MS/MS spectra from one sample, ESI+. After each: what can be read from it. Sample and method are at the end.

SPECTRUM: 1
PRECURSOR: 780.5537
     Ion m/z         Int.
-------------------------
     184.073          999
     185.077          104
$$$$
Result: Likely formula C44H78NO8P ([M+H]+, ion C44H79NO8P+). Likely class: Glycerophospholipids. A better scan would help confirm this. Estimated probability 0.90. The spectrum may be mixed. RT = 471 s Collision energy 23.
Peak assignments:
184.073: C5H15NO4P+

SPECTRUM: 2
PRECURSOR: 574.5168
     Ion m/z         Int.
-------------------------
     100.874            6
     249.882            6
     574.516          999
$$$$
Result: The ion is C35H69NNaO3+. Another ion of the same compound would help confirm this. RT = 462 s Collision energy 23.

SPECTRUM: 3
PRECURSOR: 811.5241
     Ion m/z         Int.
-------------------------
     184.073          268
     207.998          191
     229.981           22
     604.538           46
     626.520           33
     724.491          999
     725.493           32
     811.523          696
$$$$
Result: The ion is C46H77NaO8P+. Another ion of the same compound would help confirm this. RT = 416 s Collision energy 23.

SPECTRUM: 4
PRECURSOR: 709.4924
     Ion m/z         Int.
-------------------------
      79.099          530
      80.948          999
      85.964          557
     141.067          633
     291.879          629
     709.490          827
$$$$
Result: The ion is C36H70NO12+. The selected precursor is its M+1 isotope peak. RT = 185 s Collision energy 23.

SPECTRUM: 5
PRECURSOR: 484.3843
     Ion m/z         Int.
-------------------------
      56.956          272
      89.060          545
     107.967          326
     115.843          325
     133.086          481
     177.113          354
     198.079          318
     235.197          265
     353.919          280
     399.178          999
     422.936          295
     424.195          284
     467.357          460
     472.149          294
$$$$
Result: Best ion formula, uncertain: C24H54NO8+. This spectrum alone may not be enough to confirm it. The spectrum may be mixed. RT = 603 s Collision energy 23.

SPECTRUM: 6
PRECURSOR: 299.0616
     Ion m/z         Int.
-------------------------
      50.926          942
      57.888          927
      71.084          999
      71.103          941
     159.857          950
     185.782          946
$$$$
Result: Likely inorganic or metal-containing ion. Estimated probability 0.65. RT = 170 s Collision energy 23.

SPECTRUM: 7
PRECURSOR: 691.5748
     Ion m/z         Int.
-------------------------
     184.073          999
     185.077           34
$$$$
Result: Likely formula C38H79N2O6P ([M+H]+, ion C38H80N2O6P+). Likely class: Sphingolipids. Estimated probability 0.94. RT = 405 s Collision energy 23.
Peak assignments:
184.073: C5H15NO4P+

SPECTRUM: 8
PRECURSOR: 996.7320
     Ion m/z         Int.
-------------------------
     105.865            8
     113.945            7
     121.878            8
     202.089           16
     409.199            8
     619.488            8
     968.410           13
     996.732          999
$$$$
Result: The ion is C54H103NNaO13+. Another ion of the same compound would help confirm this. RT = 504 s Collision energy 23.

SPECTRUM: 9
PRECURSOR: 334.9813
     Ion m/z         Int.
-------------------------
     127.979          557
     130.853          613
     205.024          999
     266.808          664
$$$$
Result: Likely inorganic or metal-containing ion. Estimated probability 0.65. RT = 72 s Collision energy 23.

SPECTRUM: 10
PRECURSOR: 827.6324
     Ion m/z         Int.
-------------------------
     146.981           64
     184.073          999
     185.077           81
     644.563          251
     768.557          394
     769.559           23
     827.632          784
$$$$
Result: Best ion formula, uncertain: C47H89NO8P+. RT = 477 s Collision energy 23.

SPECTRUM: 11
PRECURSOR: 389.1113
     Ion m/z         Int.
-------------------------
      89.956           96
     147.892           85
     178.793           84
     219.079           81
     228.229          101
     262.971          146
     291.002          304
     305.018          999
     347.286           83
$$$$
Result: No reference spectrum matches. Candidate ion formulas, none certain: C13H25O11S+ 0.15. RT = 165 s Collision energy 23.

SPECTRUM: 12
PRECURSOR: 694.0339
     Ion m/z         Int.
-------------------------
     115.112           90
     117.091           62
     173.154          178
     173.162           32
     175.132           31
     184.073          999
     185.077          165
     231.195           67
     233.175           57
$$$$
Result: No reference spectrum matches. Formula: undetermined. The spectrum may be mixed. RT = 336 s Collision energy 23.

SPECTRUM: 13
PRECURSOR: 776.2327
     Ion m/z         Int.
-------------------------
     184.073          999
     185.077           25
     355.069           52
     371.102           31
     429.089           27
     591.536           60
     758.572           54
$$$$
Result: Likely siloxane background ion. Estimated probability 0.95. The spectrum may be mixed. RT = 360 s Collision energy 23.

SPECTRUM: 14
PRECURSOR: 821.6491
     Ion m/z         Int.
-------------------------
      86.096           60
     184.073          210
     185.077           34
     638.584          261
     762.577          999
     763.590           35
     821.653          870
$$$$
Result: Likely the lipid SM 41:2;O2 (C46H91N2O6P, [M+Na]+). Estimated probability 0.88. RT = 484 s Collision energy 23.
Peak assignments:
86.096: C5H12N+
638.584: C41H77NNaO2+
762.577: C43H82NNaO6P+ loss of C3H9N
821.653: C46H91N2NaO6P+ precursor

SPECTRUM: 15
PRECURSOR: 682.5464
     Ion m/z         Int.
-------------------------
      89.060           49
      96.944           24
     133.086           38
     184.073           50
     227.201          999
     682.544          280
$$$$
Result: Best ion formula, uncertain: C36H76NO10+. Estimated probability 0.51. RT = 344 s Collision energy 23.
Peak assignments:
227.201: C14H27O2+
682.544: C36H76NO10+ precursor

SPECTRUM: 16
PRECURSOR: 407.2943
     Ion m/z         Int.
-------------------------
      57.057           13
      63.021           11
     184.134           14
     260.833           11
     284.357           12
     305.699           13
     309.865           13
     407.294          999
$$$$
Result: Best ion formula, uncertain: C28H39O2+. Another ion of the same compound would help confirm this. RT = 337 s Collision energy 23.

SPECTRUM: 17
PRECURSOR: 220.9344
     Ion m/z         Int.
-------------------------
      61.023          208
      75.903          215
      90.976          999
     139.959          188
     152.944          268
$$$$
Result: Likely inorganic or metal-containing ion. Estimated probability 0.65. The spectrum may be mixed. RT = 201 s Collision energy 23.

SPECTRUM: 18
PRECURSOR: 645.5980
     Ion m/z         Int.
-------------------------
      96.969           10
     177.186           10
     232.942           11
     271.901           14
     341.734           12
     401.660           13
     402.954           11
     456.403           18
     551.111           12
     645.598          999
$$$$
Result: Likely inorganic or metal-containing ion. Estimated probability 0.65. RT = 534 s Collision energy 23.

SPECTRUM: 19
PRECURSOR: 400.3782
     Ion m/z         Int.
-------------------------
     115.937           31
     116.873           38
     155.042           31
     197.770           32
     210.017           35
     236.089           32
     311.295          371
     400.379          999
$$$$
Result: Best ion formula, uncertain: C24H50NO3+. Estimated probability 0.73. RT = 287 s Collision energy 23.
Peak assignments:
311.295: C20H39O2+ loss of C4H11NO
400.379: C24H50NO3+ precursor

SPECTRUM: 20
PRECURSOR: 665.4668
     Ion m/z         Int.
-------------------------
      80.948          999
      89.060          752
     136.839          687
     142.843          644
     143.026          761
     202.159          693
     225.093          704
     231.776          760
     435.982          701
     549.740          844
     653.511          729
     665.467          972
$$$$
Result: The ion is C34H66NO11+. The selected precursor is its M+1 isotope peak. RT = 190 s Collision energy 23.

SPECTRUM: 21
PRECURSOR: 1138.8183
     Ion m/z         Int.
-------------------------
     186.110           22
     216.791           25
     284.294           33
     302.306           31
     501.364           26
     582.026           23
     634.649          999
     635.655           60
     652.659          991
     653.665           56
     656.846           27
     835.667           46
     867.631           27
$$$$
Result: [M+H]+ of C60H115NO18; a weak lead is iGb3Cer d18:0/24:0, CCCCCCCCCCCCCCCCCCCCCCCC(=O)NC(COC1OC(CO)C(OC2OC(CO)C(O)C(OC3OC(CO)C(O)C(O)C3O)C2O)C(O)C1O)C(O)CCCCCCCCCCCCCCC or something close to it. Estimated probability 0.52. RT = 499 s Collision energy 23.
Chance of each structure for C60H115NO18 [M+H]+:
Gb3Cer d18:0/24:0, CCCCCCCCCCCCCCCCCCCCCCCC(=O)NC(COC1OC(CO)C(OC2OC(CO)C(OC3OC(CO)C(O)C(O)C3O)C(O)C2O)C(O)C1O)C(O)CCCCCCCCCCCCCCC: 0.17
iGb3Cer d18:0/24:0, CCCCCCCCCCCCCCCCCCCCCCCC(=O)NC(COC1OC(CO)C(OC2OC(CO)C(O)C(OC3OC(CO)C(O)C(O)C3O)C2O)C(O)C1O)C(O)CCCCCCCCCCCCCCC: 0.14
other: 0.69
Peak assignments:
634.649: C42H84NO2+
652.659: C42H86NO3+

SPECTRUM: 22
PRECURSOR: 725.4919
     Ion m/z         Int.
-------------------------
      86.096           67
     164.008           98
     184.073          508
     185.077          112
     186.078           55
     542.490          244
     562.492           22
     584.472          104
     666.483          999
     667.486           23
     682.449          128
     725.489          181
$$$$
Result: The ion is C38H72NNaO8P+. Likely class: Glycerophospholipids. The selected precursor is its M+1 isotope peak. Estimated probability 0.94. The spectrum may be mixed. RT = 415 s Collision energy 23.

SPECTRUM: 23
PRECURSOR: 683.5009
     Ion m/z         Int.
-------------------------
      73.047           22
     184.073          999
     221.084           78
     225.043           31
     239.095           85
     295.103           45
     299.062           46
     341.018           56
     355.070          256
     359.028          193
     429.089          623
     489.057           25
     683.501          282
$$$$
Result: Likely siloxane background ion. Estimated probability 0.95. RT = 332 s Collision energy 23.

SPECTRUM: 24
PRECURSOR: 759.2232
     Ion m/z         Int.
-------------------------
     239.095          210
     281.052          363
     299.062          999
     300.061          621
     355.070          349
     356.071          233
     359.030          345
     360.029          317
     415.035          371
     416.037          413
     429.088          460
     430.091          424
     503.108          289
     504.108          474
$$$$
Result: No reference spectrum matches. Formula: undetermined. RT = 111 s Collision energy 23.

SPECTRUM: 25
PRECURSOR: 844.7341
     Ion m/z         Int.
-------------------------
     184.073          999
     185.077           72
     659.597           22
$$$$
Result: [M+H]+ of SM 44:1;O2, C49H99N2O6P. The selected precursor is its M+1 isotope peak. Estimated probability 0.93. RT = 540 s Collision energy 23.

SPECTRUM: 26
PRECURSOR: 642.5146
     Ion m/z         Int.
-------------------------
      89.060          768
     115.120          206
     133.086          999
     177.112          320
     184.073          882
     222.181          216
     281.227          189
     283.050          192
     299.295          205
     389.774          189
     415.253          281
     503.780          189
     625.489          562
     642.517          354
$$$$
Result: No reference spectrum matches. Formula: undetermined. Precursor loses NH3 to 625.489. RT = 313 s Collision energy 23.

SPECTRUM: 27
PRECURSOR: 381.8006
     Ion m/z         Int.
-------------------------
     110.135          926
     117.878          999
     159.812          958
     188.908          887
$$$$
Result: Likely inorganic or metal-containing ion. Estimated probability 0.65. RT = 199 s Collision energy 23.

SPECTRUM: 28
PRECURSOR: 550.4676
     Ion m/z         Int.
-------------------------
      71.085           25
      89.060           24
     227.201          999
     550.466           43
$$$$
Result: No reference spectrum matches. Candidate ion formulas, none certain: C30H64NO7+ 0.81. Top candidate: [M+NH4]+ of C30H60O7. RT = 359 s Collision energy 23.

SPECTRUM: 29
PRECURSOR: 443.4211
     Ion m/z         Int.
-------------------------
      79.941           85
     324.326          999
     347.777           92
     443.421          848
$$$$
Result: Best ion formula, uncertain: C26H55N2O3+. Estimated probability 0.65. RT = 281 s Collision energy 23.
Chance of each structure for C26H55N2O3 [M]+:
CCCCCCCCCCCCCCCCCC(=O)NCCC[N+](C)(C)CC(O)CO: 0.15
other: 0.85
Peak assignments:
324.326: C21H42NO+
443.421: C26H55N2O3+ precursor

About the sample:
Source: Homo sapiens
Instrument: Thermo Orbitrap Exploris 240
Run details: time: 72 hours post infection; material: cultured fibroblast cells; treatment: mock infection; strain: HFF-hTERT fibroblasts; sample source: Primary human fibroblast cells (HFF); chromatography: Reversed phase; Phenomenex Kinetex C18 (100 x 2.1mm,2.6um)
Title: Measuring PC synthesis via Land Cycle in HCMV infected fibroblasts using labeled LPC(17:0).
